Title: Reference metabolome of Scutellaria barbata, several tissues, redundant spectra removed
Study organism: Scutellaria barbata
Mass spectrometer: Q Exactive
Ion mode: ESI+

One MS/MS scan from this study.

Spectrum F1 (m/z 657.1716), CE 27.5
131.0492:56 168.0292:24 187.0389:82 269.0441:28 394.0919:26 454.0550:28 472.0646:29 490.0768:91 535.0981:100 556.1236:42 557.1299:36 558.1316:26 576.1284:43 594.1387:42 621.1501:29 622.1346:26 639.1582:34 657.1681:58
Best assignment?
Mass differences fit H2O + NH3 to 622.1346, 2 H2O to 621.1501. Tentative formulas, best first: C34H29N2O12+ 0.71. If right, neutral C34H28N2O12, [M+H]+. If C34H29N2O12+: assigned ions: 622.1346 C34H24NO11+, 621.1501 C34H25N2O10+, 594.1387 C33H24NO10+, 576.1284 C33H22NO9+, 556.1236 C30H22NO10+, 535.0981 C26H19N2O11+, 490.0768 C25H16NO10+, 394.0919 C21H16NO7+, 269.0441 C15H9O5+, 187.0389 C11H7O3+, 168.0292 C7H6NO4+, 131.0492 C9H7O+. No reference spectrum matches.
